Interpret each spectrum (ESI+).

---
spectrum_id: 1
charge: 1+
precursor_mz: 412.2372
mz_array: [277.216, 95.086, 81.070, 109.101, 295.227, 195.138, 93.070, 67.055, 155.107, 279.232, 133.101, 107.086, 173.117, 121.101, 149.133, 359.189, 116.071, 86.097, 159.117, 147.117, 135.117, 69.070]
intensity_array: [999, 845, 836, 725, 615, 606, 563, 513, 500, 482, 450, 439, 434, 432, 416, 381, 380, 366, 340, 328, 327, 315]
ann: [null, "C7H11+", "C6H9+", "C8H13+", null, "C12H19O2+", "C7H9+", "C5H7+", "C9H15O2+", null, "C10H13+", "C8H11+", "C9H17O3+", null, "C11H17+", "C18H31O5S+", "C5H10NO2+", "C5H12N+", "C12H15+", "C11H15+", "C10H15+", "C5H9+"]
ID: The ion is C18H38NO7S+. Another ion of the same compound would help confirm this. RT 3.5 min.

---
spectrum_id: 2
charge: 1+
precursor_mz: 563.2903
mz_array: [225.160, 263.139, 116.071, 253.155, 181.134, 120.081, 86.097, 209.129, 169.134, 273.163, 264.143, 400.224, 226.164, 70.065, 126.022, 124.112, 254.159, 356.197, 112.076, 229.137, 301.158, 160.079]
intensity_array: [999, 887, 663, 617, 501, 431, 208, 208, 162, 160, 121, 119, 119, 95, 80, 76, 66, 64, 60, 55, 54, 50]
ann: ["C12H21N2O2+", "C14H19N2O3+", "C5H10NO2+", "C13H21N2O3+", "C10H17N2O+", "C8H10N+", "C5H12N+", "C11H17N2O2+", "C9H17N2O+", null, null, "C22H30N3O4+", null, "C4H8N+", "C2H8NO3S+", "C8H14N+", null, "C20H26N3O3+", "C6H10NO+", "C11H21N2OS+", "C14H25N2O3S+", "C7H14NOS+"]
ID: Ion formula probably C28H43N4O6S+. RT 3.5 min.

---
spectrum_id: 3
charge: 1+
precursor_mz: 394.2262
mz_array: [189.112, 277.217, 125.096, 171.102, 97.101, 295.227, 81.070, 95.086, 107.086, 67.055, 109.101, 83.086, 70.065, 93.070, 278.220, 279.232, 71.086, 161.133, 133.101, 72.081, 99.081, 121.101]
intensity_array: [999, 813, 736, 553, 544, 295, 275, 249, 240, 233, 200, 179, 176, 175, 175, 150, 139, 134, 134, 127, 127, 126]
ann: ["C9H17O4+", null, "C8H13O+", "C9H15O3+", "C7H13+", "C18H31O3+", "C6H9+", "C7H11+", "C8H11+", "C5H7+", "C8H13+", "C6H11+", null, "C7H9+", null, null, "C5H11+", "C12H17+", "C10H13+", null, "C6H11O+", null]
ID: Likely formula C18H32O6S ([M+NH4]+, ion C18H36NO6S+). This scan alone may not settle the call. RT 3.6 min.

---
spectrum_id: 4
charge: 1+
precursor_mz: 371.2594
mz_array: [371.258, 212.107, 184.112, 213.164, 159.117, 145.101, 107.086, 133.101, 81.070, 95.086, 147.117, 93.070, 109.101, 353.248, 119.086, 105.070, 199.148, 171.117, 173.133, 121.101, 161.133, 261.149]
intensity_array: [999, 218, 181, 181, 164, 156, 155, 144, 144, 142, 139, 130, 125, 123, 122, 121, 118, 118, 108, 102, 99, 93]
ann: ["C24H35O3+ precursor", null, null, "C16H21+", "C12H15+", "C11H13+", "C8H11+", "C10H13+", "C6H9+", "C7H11+", "C11H15+", "C7H9+", "C8H13+", "C24H33O2+", "C9H11+", "C8H9+", "C15H19+", "C13H15+", "C13H17+", null, "C12H17+", "C16H21O3+"]
ID: The ion is C24H35O3+. Class: Steroids and steroid derivatives. This scan alone may not settle the call. RT 3.6 min.
Ranked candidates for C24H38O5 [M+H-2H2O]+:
- 0.33 3alpha,7alpha-Dihydroxy-22-oxo-5beta-cholan-24-oic Acid, CC(C(=O)CC(=O)O)C1CCC2C3C(O)CC4CC(O)CCC4(C)C3CCC12C
- 0.67 none of these

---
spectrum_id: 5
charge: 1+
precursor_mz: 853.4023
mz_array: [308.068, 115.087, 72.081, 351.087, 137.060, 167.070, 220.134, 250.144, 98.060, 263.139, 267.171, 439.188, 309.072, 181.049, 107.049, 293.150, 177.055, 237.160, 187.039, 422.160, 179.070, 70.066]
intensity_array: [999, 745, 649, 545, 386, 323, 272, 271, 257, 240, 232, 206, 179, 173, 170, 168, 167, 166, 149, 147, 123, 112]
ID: Low-mass fragments fit 167.070 C9H11O3+, 137.060 C8H9O2+, 115.087 C5H11N2O+, 107.049 C7H7O+, 98.060 C5H8NO+, 72.081 C4H10N+, 70.066 C4H8N+. RT 3.6 min.

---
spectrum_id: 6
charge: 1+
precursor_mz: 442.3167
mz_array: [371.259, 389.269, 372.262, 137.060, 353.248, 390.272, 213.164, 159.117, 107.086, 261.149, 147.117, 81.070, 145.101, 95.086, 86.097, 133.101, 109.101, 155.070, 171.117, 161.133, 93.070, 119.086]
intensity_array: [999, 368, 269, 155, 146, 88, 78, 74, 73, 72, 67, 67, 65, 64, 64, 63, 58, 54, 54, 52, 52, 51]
ann: ["C24H35O3+", "C24H37O4+", null, "C8H9O2+", "C24H33O2+", null, "C16H21+", "C12H15+", "C8H11+", null, "C11H15+", "C6H9+", "C11H13+", "C7H11+", null, "C10H13+", "C8H13+", "C8H11O3+", "C13H15+", "C12H17+", "C7H9+", "C9H11+"]
ID: [M+NH4]+ of C24H40O6; a weak lead is alpha-Phocaecholic acid, CC(CC(O)C(=O)O)C1CCC2C3C(O)CC4CC(O)CCC4(C)C3CC(O)C12C or something close to it. Class: Steroids and steroid derivatives. RT 3.6 min.
Ranked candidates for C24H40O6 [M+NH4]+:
- 0.30 alpha-Phocaecholic acid, CC(CC(O)C(=O)O)C1CCC2C3C(O)CC4CC(O)CCC4(C)C3CC(O)C12C
- 0.11 CC(CC(O)C(=O)O)C1CC(O)C2C3C(O)CC4CC(O)CCC4(C)C3CCC12C
- 0.08 1b,3a,7b-Trihydroxy-5b-cholanoic acid, CC12CCC3C(C(O)CC4CC(O)CC(O)C43C)C1CCC2C(O)CCCC(=O)O
- 0.04 CC(CCC(=O)O)C1CCC2C3C(O)CC4CC(O)CCC4(CO)C3CC(O)C12C
- 0.03 CC(CCC(=O)O)C1(O)CCC2C3C(O)CC4CC(O)CCC4(C)C3CC(O)C21C
- 0.44 none of these

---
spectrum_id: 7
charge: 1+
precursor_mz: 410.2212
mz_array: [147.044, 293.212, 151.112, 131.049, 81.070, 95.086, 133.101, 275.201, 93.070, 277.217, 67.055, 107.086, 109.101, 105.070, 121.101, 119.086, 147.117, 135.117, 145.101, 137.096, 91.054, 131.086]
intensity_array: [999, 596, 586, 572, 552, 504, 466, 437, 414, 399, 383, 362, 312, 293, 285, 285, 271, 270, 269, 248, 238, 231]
ann: ["C9H7O2+", null, "C10H15O+", "C9H7O+", "C6H9+", "C7H11+", "C10H13+", null, "C7H9+", null, "C5H7+", "C8H11+", "C8H13+", "C8H9+", null, "C9H11+", "C11H15+", "C10H15+", "C11H13+", "C9H13O+", "C7H7+", "C10H11+"]
ID: Ion formula probably C18H36NO7S+. RT 3.7 min.

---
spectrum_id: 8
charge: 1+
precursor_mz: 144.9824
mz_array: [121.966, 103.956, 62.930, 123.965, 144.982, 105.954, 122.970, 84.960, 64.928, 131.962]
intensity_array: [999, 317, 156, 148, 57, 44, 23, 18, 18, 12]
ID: Likely inorganic or metal-containing ion. RT 3.7 min.

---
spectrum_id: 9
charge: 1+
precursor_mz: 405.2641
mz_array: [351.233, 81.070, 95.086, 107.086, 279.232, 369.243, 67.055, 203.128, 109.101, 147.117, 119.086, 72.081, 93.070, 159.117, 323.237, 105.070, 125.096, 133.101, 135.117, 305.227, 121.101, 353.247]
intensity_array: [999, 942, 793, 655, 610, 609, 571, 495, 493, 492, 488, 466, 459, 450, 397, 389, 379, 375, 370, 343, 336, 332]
ann: ["C24H31O2+", "C6H9+", "C7H11+", "C8H11+", "C18H31O2+", "C24H33O3+", "C5H7+", "C10H19O4+", "C8H13+", "C11H15+", "C9H11+", null, "C7H9+", "C12H15+", "C23H31O+", "C8H9+", "C8H13O+", "C10H13+", "C10H15+", "C23H29+", null, null]
ID: Likely formula C24H36O5 ([M+H]+, ion C24H37O5+). RT 3.7 min.

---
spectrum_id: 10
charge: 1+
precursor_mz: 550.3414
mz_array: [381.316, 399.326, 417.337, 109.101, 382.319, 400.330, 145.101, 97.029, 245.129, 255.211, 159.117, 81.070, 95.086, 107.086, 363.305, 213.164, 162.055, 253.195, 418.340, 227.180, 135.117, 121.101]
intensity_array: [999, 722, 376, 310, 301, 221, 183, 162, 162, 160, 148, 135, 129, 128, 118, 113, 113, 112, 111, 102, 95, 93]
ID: Likely formula C27H48O8S ([M+NH4]+, ion C27H52NO8S+). RT 3.7 min.

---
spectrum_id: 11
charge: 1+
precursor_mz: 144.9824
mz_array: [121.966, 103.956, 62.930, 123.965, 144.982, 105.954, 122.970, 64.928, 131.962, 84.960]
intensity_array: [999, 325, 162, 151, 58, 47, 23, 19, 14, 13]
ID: Likely inorganic or metal-containing ion. RT 3.9 min.

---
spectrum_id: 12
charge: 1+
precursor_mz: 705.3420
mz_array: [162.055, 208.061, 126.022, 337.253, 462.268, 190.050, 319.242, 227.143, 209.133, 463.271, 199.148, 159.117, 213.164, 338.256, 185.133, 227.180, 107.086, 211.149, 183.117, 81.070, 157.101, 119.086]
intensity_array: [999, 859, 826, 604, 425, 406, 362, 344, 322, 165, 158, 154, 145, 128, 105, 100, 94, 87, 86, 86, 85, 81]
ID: Low-mass fragments fit 159.117 C12H15+, 157.101 C12H13+, 119.086 C9H11+, 107.086 C8H11+, 81.070 C6H9+. Formula candidates: C36H53N2O10S+ (100% of fragment height). RT 3.9 min.

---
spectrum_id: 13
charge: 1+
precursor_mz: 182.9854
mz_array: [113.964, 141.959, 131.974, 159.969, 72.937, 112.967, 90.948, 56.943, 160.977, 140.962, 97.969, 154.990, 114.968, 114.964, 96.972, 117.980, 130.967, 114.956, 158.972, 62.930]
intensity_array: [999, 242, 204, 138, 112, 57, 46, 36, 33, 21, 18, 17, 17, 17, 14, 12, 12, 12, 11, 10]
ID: Likely inorganic or metal-containing ion. RT 4.0 min.

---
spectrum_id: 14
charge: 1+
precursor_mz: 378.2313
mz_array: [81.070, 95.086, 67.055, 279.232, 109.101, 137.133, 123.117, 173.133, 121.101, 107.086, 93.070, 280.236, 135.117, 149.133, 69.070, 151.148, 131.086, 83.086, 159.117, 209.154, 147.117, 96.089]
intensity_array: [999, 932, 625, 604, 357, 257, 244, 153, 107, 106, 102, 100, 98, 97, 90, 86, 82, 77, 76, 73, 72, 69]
ann: ["C6H9+", "C7H11+", "C5H7+", "C18H31O2+", "C8H13+", "C10H17+", "C9H15+", "C13H17+", null, "C8H11+", "C7H9+", null, "C10H15+", "C11H17+", "C5H9+", "C11H19+", "C10H11+", "C6H11+", "C12H15+", "C13H21O2+", "C11H15+", null]
ID: Likely formula C18H32O5S ([M+NH4]+, ion C18H36NO5S+). RT 4.0 min.

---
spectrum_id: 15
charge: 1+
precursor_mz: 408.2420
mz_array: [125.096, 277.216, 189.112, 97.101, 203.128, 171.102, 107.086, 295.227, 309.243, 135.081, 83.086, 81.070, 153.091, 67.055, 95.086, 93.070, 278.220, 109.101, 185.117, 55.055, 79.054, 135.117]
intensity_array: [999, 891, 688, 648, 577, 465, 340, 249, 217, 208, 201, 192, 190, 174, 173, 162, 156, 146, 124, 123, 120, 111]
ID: Formula candidates: C19H38NO6S+ (96% of fragment height). Assuming C19H38NO6S+: main product ions: 309.243 C19H33O3+, 295.227 C18H31O3+, 277.216 C18H29O2+, 203.128 C10H19O4+, 189.112 C9H17O4+, 185.117 C10H17O3+, 171.102 C9H15O3+, 153.091 C9H13O2+, 135.117 C10H15+, 135.081 C9H11O+, 125.096 C8H13O+, 109.101 C8H13+, 107.086 C8H11+, 97.101 C7H13+, 95.086 C7H11+, 93.070 C7H9+, 83.086 C6H11+, 81.070 C6H9+, 79.054 C6H7+, 67.055 C5H7+, 55.055 C4H7+. RT 4.0 min.

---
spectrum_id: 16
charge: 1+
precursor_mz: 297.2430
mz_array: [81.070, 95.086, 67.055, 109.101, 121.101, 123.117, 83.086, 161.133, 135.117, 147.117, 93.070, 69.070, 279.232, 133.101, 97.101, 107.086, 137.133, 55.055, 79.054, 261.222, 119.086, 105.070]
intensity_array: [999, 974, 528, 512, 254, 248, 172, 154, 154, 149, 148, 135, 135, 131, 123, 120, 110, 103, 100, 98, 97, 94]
ann: ["C6H9+", "C7H11+", "C5H7+", "C8H13+", null, "C9H15+", "C6H11+", "C12H17+", "C10H15+", "C11H15+", "C7H9+", "C5H9+", "C18H31O2+", "C10H13+", "C7H13+", "C8H11+", "C10H17+", "C4H7+", "C6H7+", "C18H29O+", "C9H11+", "C8H9+"]
ID: A weak lead: FA 18:1;O2, C18H34O4, [M+H-H2O]+. RT 4.0 min.

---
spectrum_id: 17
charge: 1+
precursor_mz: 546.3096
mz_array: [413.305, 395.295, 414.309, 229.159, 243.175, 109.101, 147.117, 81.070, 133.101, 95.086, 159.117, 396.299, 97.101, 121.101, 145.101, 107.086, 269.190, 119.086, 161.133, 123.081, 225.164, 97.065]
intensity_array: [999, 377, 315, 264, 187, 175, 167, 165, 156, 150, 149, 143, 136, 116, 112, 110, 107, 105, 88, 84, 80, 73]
ann: [null, null, null, "C16H21O+", "C17H23O+", "C8H13+", "C11H15+", "C6H9+", "C10H13+", "C7H11+", "C12H15+", null, "C7H13+", null, "C11H13+", "C8H11+", "C19H25O+", "C9H11+", "C12H17+", "C8H11O+", "C17H21+", "C6H9O+"]
ID: Ion formula probably C27H48NO8S+. RT 4.1 min.

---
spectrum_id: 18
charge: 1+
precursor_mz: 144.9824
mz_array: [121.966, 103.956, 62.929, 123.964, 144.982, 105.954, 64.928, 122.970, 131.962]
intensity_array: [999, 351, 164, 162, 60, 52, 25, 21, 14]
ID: Likely inorganic or metal-containing ion. RT 4.1 min.

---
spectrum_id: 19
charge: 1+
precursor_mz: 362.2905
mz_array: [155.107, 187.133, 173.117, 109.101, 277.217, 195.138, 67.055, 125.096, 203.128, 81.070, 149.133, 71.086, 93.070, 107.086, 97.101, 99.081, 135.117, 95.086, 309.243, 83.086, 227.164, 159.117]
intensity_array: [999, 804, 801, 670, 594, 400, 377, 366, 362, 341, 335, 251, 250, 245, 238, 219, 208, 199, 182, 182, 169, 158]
ann: ["C9H15O2+", "C10H19O3+", "C9H17O3+", "C8H13+", "C18H29O2+", "C12H19O2+", "C5H7+", "C8H13O+", "C10H19O4+", "C6H9+", "C11H17+", "C5H11+", "C7H9+", "C8H11+", "C7H13+", "C6H11O+", "C10H15+", "C7H11+", "C19H33O3+", "C6H11+", null, "C12H15+"]
ID: Likely formula C19H36O5 ([M+NH4]+, ion C19H40NO5+). Class: Fatty Acyls. RT 4.3 min.

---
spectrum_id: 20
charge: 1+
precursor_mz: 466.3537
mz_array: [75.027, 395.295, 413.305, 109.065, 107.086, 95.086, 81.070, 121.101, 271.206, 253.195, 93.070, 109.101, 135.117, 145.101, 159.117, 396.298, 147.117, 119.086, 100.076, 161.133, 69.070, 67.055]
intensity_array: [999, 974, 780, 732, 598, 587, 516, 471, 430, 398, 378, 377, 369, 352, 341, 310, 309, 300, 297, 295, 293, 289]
ann: [null, "C27H39O2+", "C27H41O3+", "C7H9O+", "C8H11+", "C7H11+", "C6H9+", null, null, "C19H25+", "C7H9+", "C8H13+", "C10H15+", "C11H13+", "C12H15+", null, "C11H15+", "C9H11+", null, "C12H17+", "C5H9+", "C5H7+"]
ID: Ion formula probably C27H48NO5+. RT 4.3 min.

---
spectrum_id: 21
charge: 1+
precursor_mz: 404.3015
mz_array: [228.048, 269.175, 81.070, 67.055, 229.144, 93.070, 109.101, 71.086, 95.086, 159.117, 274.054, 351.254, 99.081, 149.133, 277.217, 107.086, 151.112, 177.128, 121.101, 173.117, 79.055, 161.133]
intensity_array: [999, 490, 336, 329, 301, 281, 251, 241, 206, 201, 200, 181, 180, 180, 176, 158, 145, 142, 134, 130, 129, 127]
ann: [null, null, "C6H9+", "C5H7+", "C12H21O4+", "C7H9+", "C8H13+", "C5H11+", "C7H11+", "C12H15+", null, "C21H35O4+", "C6H11O+", "C11H17+", "C18H29O2+", "C8H11+", "C10H15O+", "C12H17O+", null, "C9H17O3+", "C6H7+", "C12H17+"]
ID: Likely formula C21H38O6 ([M+NH4]+, ion C21H42NO6+). RT 4.3 min.

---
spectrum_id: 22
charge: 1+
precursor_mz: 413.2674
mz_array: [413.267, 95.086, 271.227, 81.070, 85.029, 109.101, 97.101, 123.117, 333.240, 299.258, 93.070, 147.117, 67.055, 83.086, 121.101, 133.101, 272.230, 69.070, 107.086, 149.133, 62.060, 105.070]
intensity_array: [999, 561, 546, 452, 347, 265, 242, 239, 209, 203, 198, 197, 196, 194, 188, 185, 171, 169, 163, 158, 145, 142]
ann: ["C24H38NaO4+ precursor", "C7H11+", "C16H31O3+", "C6H9+", "C4H5O2+", "C8H13+", "C7H13+", "C9H15+", "C19H34NaO3+", "C18H35O3+", "C7H9+", "C11H15+", "C5H7+", "C6H11+", null, "C10H13+", null, "C5H9+", "C8H11+", "C11H17+", null, "C8H9+"]
ID: Ion formula probably C24H38NaO4+. Another ion of the same compound would help confirm this. RT 4.4 min.

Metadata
Species: Mus musculus
Instrument: Q Exactive
Preparation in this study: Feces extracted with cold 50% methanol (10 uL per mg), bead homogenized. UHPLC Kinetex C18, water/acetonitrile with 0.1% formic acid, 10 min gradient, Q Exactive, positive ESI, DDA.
Material: feces
Method: C18 positive mode DDA Q Exactive
Data set: Maternal Infant Mouse Antibiotics
Keywords: antibiotics, milk
